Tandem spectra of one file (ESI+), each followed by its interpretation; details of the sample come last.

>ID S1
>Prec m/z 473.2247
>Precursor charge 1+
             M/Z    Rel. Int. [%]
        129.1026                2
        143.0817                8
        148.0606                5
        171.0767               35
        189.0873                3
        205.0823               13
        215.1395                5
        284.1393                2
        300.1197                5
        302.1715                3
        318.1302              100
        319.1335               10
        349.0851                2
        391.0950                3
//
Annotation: By mass alone: 171.0767 C7H11N2O3+, 143.0817 C6H11N2O2+. Ranked ion formulas (unconfirmed): C20H33N4O9+ 0.13. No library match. Elutes at 133 s.

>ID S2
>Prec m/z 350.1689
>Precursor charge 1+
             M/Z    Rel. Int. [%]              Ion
        116.0708                3      C5H10NO2+
        120.0810                2        C8H10N+
        173.1286                3     C8H17N2O2+
        195.0741                3   C7H12N2NaO3+
        237.0849                5   C9H14N2NaO4+
        237.1214                3  C10H18N2NaO3+
        275.1370                1  C13H20N2NaO3+
        278.1019                5
        285.1596                2
        293.1475                5  C13H22N2NaO4+
        304.0809               18
        305.0845                3
        332.0761                3
        350.1693              100      precursor
//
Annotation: C15H25N3NaO5+; most likely C15H25N3O5 as [M+Na]+. No structure assigned. This scan alone may not settle the call. Estimated probability 0.70. Elutes at 143 s.

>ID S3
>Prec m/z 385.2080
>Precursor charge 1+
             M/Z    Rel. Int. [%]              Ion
        103.0391               12        C4H7O3+
        116.0708                6      C5H10NO2+
        128.1071                7       C7H14NO+
        133.0611                6      C4H9N2O3+
        133.0861                6       C6H13O3+
        152.0820                5      C7H10N3O+
        155.0817                5     C7H11N2O2+
        169.1341                4
        180.0770                4
        211.1444               17    C11H19N2O2+
        213.0873               15     C9H13N2O4+
        230.1140              100     C9H16N3O4+
        231.1177                5
        244.1300                8    C10H18N3O4+
//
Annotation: C17H29N4O6+; most likely C17H28N4O6 as [M+H]+. No structure assigned. Estimated probability 0.77. Elutes at 136 s.

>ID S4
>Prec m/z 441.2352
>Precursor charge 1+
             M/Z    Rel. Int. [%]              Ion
        116.0708                9      C5H10NO2+
        127.0868               67      C6H11N2O+
        128.1072               11       C7H14NO+
        132.0658               14      C5H10NO3+
        155.0818              100     C7H11N2O2+
        156.1022                8      C8H14NO2+
        213.1236               18    C10H17N2O3+
        215.1393                7    C10H19N2O3+
        229.1188               70    C10H17N2O4+
        231.0980               20     C9H15N2O5+
        286.1403               45    C12H20N3O5+
        287.1333                8
        357.1814                8
        423.2239                8    C20H31N4O6+
//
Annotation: Best ion formula, uncertain: C20H33N4O7+. Estimated probability 0.57. Elutes at 132 s.

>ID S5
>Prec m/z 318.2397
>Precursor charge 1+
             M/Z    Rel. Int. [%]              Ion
        114.0915               49       C6H12NO+
        118.0864               11      C5H12NO2+
        128.1071                9       C7H14NO+
        130.0653                4         C9H8N+
        132.1021              100      C6H14NO2+
        133.1054                3
        142.0865               45      C7H12NO2+
        156.1022                8      C8H14NO2+
        159.0920                5      C10H11N2+
        185.0712                3
        188.0709               13
        205.0975                6
        231.0769                2
        272.1396                3
//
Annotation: C15H32N3O4+; most likely C15H28N2O4 as [M+NH4]+. No structure assigned. This scan alone may not settle the call. Estimated probability 0.85. Elutes at 177 s.

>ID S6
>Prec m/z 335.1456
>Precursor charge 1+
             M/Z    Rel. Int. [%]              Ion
        101.0421                3
        120.0809                7        C8H10N+
        123.0807                3
        130.0864                5 C6H12NO2+ (piece *CCCCC(N)C(=O)O)
        142.0865                9      C7H12NO2+
        142.1229               12       C8H16NO+
        161.0456               10 C7H13S2+ (piece *CCCCC1CCSS1)
        189.0405              100 C8H13OS2+ (piece *C(=O)CCCCC1CCSS1)
        190.0443                4
        272.1141               58    C13H22NOS2+
        273.1176                5
        289.1411                4   C13H25N2OS2+
        295.1633                8
        335.1461               88      precursor
//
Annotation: Likely Lipoyllysine, NC(CCCCNC(=O)CCCCC1CCSS1)C(=O)O (C14H26N2O3S2, [M+H]+). Estimated probability 0.71. Elutes at 178 s.
Possible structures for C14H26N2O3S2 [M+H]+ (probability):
Lipoyllysine, NC(CCCCNC(=O)CCCCC1CCSS1)C(=O)O (0.71)
none of these (0.29)

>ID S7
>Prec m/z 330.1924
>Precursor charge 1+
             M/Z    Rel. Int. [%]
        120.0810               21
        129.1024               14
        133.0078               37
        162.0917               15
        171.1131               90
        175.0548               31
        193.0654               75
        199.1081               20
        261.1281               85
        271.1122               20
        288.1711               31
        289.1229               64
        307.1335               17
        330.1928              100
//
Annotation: By mass alone: 171.1131 C8H15N2O2+, 129.1024 C6H13N2O+, 120.0810 C8H10N+. Possible markers: 120.0810 (phenylalanine immonium). Formula: undetermined. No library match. Elutes at 120 s.

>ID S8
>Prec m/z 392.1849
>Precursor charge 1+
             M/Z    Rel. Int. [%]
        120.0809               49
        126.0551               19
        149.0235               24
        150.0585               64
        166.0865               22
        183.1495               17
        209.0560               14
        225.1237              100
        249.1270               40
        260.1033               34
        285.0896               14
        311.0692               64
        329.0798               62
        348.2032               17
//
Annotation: By mass alone: 126.0551 C6H8NO2+, 120.0809 C8H10N+. Possible markers: 120.0809 (phenylalanine immonium). Formula: undetermined. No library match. Elutes at 139 s.

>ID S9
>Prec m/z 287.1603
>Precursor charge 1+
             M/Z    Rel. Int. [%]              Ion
        112.0871                1
        128.1072               13       C7H14NO+
        132.0657              100      C5H10NO3+
        133.0690                3
        155.0818                1
        156.0771                1
        156.1022                3
        174.0877                5
        181.1338                1
        199.1444                2
        227.1394                5    C11H19N2O3+
        228.1235                2
        245.1500                6    C11H21N2O4+
        246.1537                1
//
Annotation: C13H23N2O5+; most likely C13H22N2O5 as [M+H]+. No structure assigned. Estimated probability 0.77. Elutes at 130 s.

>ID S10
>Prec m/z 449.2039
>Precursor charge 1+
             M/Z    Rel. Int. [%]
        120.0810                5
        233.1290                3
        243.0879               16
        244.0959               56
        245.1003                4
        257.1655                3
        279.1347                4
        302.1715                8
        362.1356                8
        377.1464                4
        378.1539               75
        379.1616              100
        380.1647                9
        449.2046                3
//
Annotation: Ranked ion formulas (unconfirmed): C21H29N4O7+ 0.11. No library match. Elutes at 179 s.

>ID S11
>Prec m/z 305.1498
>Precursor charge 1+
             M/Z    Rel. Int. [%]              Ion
        104.0530                4
        112.0758               44       C6H10NO+
        112.1122                6        C7H14N+
        116.0708              100      C5H10NO2+
        117.0742                4
        120.0810               15        C8H10N+
        132.1021                5      C6H14NO2+
        140.0708               35      C7H10NO2+
        146.0637                4
        146.0966                6       C10H12N+
        162.0916               17      C10H12NO+
        190.0860                2
        192.1021               40     C11H14NO2+
        193.1056                3
//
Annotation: [M+H]+ of C16H20N2O4; a weak lead is CC(=O)NC(Cc1ccccc1)C(=O)N1CCCC1C(=O)O or something close to it. Class: Carboxylic acids and derivatives. This scan alone may not settle the call. Estimated probability 0.65. Elutes at 191 s.
Possible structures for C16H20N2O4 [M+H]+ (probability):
CC(=O)NC(Cc1ccccc1)C(=O)N1CCCC1C(=O)O (0.65)
none of these (0.35)

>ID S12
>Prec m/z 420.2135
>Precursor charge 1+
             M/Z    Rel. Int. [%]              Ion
        116.0708               58      C5H10NO2+
        120.0810                5        C8H10N+
        129.1024                9      C6H13N2O+
        136.0759              100       C8H10NO+
        137.0791                6
        155.0819                3
        215.1394               33    C10H19N2O3+
        230.1138                8     C9H16N3O4+
        269.0380                4
        270.1272                4       C20H16N+
        279.1343               27    C14H19N2O4+
        280.1381                4
        287.0481                4
        350.1693                4
//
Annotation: Best ion formula, uncertain: C21H30N3O6+. Estimated probability 0.51. Elutes at 165 s.

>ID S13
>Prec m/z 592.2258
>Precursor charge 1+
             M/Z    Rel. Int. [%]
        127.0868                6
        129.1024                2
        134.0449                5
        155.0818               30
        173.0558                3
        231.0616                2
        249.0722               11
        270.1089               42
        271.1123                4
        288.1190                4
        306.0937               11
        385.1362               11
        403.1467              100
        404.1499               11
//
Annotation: By mass alone: 155.0818 C7H11N2O2+, 127.0868 C6H11N2O+. Ranked ion formulas (unconfirmed): C26H34N5O11+ 0.12. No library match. Elutes at 163 s.

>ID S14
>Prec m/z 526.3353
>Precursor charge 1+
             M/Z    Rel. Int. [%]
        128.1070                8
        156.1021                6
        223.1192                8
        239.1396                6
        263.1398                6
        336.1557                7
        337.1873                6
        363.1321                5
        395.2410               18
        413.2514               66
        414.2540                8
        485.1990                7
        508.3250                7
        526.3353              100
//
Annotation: Neutral losses: H2O to 508.3250. By mass alone: 156.1021 C8H14NO2+, 128.1070 C7H14NO+. Formula: undetermined. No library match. Elutes at 204 s.

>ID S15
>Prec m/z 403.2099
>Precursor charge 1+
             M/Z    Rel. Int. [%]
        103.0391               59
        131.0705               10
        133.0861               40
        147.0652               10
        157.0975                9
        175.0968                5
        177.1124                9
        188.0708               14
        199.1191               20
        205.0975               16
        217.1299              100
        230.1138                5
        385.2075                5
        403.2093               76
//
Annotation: By mass alone: 157.0975 C7H13N2O2+, 133.0861 C6H13O3+, 131.0705 C6H11O3+, 103.0391 C4H7O3+. Possible markers: 133.0861 (polyethylene glycol unit). Formula: undetermined. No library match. Elutes at 138 s.

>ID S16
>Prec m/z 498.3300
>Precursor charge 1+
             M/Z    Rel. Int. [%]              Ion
        110.0715                2
        116.0707                3
        129.1024              100      C6H13N2O+
        130.1059                3
        147.1131                2
        223.0541                2
        226.1552                2
        228.1711               20    C11H22N3O2+
        242.1866                9    C12H24N3O2+
        244.1661               16    C11H22N3O3+
        255.1706                4
        307.1411                2
        401.2772                2
        498.3298               14      precursor
//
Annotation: Best ion formula, uncertain: C24H44N5O6+. This scan alone may not settle the call. Estimated probability 0.85. Elutes at 150 s.

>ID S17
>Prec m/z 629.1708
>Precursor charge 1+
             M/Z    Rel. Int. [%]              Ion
        155.1179                6      C8H15N2O+
        181.0586               26   C6H10N2NaO3+
        199.0691               24   C6H12N2NaO4+
        254.1864                6    C13H24N3O2+
        300.1169               15  C10H19N3NaO6+
        317.0749               73  C13H14N2NaO6+
        335.0855               85  C13H16N2NaO7+
        336.0885                7
        357.1387               16
        418.1224                7  C17H21N3NaO8+
        436.1332               18  C17H23N3NaO9+
        493.1548              100 C19H26N4NaO10+
        494.1576               13
        629.1709               42      precursor
//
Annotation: Best ion formula, uncertain: C26H30N4NaO13+. Estimated probability 0.56. Elutes at 182 s.

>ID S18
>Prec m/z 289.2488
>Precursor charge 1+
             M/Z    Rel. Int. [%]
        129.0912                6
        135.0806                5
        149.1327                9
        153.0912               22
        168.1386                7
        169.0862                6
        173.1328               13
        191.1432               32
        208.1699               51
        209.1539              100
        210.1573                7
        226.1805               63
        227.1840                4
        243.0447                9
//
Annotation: By mass alone: 129.0912 C7H13O2+. Ranked ion formulas (unconfirmed): C15H33N2O3+ 0.08. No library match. Elutes at 185 s.

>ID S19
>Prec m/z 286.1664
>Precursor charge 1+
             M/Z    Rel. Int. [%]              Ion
        116.0708                2
        121.0762                1
        132.0656                1
        140.0319                1
        149.0712               21       C8H9N2O+
        174.0874                3
        210.0624                2
        227.1183               77     C14H15N2O+
        227.1386                2
        228.1218                7
        241.1450                2
        269.1401               23     C15H17N4O+
        270.1436                2
        286.1666              100      precursor
//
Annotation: C15H20N5O+; most likely C15H19N5O as [M+H]+. No structure assigned. Estimated probability 0.80. Elutes at 142 s.

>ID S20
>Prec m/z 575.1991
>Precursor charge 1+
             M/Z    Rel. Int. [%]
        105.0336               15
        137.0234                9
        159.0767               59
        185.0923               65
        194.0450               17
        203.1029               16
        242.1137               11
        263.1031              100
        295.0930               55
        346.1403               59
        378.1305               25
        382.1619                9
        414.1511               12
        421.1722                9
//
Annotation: By mass alone: 159.0767 C6H11N2O3+. Ranked ion formulas (unconfirmed): C26H31N4O11+ 0.41. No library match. Elutes at 201 s.

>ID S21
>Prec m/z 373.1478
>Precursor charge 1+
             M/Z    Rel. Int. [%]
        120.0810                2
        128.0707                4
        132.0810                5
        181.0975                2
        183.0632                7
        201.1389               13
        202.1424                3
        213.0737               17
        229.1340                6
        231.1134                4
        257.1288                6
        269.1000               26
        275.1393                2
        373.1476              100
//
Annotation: By mass alone: 132.0810 C9H10N+, 128.0707 C6H10NO2+, 120.0810 C8H10N+. Formula: undetermined. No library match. Elutes at 174 s.

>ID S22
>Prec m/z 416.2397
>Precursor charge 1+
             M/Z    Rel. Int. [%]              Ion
        128.1072               29       C7H14NO+
        129.1023               12      C6H13N2O+
        130.0499                5       C5H8NO3+
        141.0659                4
        141.1024                5      C7H13N2O+
        147.0764                6     C5H11N2O3+
        148.0606               57      C5H10NO4+
        156.1023                7      C8H14NO2+
        158.1179                8      C8H16NO2+
        171.1128                5     C8H15N2O2+
        243.1342                5    C11H19N2O4+
        261.1450              100    C11H21N2O5+
        262.1481                6
        269.1862                8    C14H25N2O3+
//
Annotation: C19H34N3O7+; most likely C19H33N3O7 as [M+H]+. No structure assigned. Estimated probability 0.76. Elutes at 180 s.

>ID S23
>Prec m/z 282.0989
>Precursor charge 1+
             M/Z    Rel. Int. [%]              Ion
        120.0812                7
        123.0806                3
        136.0758                2
        146.0606                3        C9H8NO+
        165.0652                8      C8H9N2O2+
        166.0865                5
        177.0225               13
        195.0330                5
        211.1439                2
        237.0775                2      C13H9N4O+
        252.0881                2     C13H10N5O+
        254.1040               26     C13H12N5O+
        255.0873                3    C13H11N4O2+
        282.0990              100      precursor
//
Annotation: C14H12N5O2+; most likely C14H11N5O2 as [M+H]+. No structure assigned. Estimated probability 0.82. Elutes at 146 s.

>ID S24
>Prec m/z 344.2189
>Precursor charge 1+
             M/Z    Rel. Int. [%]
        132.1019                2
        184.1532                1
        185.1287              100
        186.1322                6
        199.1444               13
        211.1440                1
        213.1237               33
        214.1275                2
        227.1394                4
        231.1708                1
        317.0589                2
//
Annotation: Ranked ion formulas (unconfirmed): C16H30N3O5+ 0.10. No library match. Elutes at 172 s.

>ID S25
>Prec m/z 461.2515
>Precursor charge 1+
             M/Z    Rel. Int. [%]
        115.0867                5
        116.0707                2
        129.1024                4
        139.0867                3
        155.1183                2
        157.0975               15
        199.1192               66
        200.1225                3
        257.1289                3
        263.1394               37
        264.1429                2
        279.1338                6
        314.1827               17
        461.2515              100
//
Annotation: By mass alone: 157.0975 C7H13N2O2+, 129.1024 C6H13N2O+, 115.0867 C5H11N2O+. Ranked ion formulas (unconfirmed): C22H33N6O5+ 0.13. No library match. Elutes at 139 s.

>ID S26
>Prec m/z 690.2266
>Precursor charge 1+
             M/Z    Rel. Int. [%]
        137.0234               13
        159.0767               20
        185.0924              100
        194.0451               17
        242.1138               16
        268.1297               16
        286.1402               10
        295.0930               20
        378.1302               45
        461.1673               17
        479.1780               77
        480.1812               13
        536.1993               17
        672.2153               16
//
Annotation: Neutral losses: H2O to 672.2153. Ranked ion formulas (unconfirmed): C37H30F2N7O5+ 0.79; C33H37N3NaO12+ 0.21. If right, neutral C37H29F2N7O5, [M+H]+. Assuming C37H30F2N7O5+: assigned ions: 672.2153 C37H28F2N7O4+, 242.1138 C10H16N3O4+, 194.0451 C9H8NO4+, 185.0924 C8H13N2O3+, 159.0767 C6H11N2O3+, 137.0234 C7H5O3+. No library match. Elutes at 171 s.

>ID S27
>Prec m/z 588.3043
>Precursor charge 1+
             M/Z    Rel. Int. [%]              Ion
        120.0810               21        C8H10N+
        159.0768               17     C6H11N2O3+
        166.0865               77      C9H12NO2+
        169.1337               74      C9H17N2O+
        197.1287               85    C10H17N2O2+
        209.0924               23    C10H13N2O3+
        227.1030               23    C10H15N2O4+
        229.1186               10    C10H17N2O4+
        263.1394               80    C14H19N2O3+
        264.1430               10
        295.0927               19    C13H15N2O6+
        326.1714              100    C15H24N3O5+
        327.1746               13
        344.1822               32    C15H26N3O6+
//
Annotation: Likely CC(C)C(NC(=O)C1CCCN1)C(=O)NC(CCC(=O)O)C(=O)N1CCCC1C(=O)NC(Cc1ccccc1)C(=O)O or a close isomer (C29H41N5O8, [M+H]+). Class: Polypeptides. Estimated probability 0.78. Elutes at 183 s.
Possible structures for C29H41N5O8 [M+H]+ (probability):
CC(C)C(NC(=O)C1CCCN1)C(=O)NC(CCC(=O)O)C(=O)N1CCCC1C(=O)NC(Cc1ccccc1)C(=O)O (0.78)
none of these (0.22)

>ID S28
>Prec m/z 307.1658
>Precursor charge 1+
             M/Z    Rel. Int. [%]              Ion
        103.0543                1
        114.0915               68       C6H12NO+
        115.0949                2
        116.0708                2
        118.0864                2
        120.0809               87        C8H10N+
        121.0843                4
        131.0492                2
        142.0864               19      C7H12NO2+
        149.0599                2
        162.0916                5      C10H12NO+
        166.0865              100      C9H12NO2+
        167.0898                5
        193.1052                2
//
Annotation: [M+H]+ of C16H22N2O4; a weak lead is Acetyl-valyl-phenylalanine, CC(=O)NC(C(=O)NC(Cc1ccccc1)C(=O)O)C(C)C or something close to it. Class: Carboxylic acids and derivatives. Estimated probability 0.53. Elutes at 200 s.
Possible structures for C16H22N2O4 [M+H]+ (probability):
Acetyl-valyl-phenylalanine, CC(=O)NC(C(=O)NC(Cc1ccccc1)C(=O)O)C(C)C (0.53)
none of these (0.47)

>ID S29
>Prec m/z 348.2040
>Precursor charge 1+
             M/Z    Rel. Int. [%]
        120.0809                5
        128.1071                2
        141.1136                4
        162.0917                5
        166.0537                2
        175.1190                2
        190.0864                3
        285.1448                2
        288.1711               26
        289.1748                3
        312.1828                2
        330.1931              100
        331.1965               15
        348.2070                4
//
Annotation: Neutral losses: H2O to 330.1931. By mass alone: 120.0809 C8H10N+. Formula: undetermined. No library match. Elutes at 149 s.

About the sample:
Organism: Bacillus sp. OK061
Mass spectrometer: Q Exactive
Study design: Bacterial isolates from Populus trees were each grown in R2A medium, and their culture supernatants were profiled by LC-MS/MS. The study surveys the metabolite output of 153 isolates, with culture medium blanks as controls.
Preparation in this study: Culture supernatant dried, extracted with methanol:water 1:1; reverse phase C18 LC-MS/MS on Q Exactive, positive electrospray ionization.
Strain: Bacillus sp. OK061
Method: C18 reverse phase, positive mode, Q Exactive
Material: culture supernatant
Medium: R2A
Extract: methanol-water (1:1)
Data set: Populus trees 153 microbial isolates
Keywords: Populus tree, Plant-microbiome
Repository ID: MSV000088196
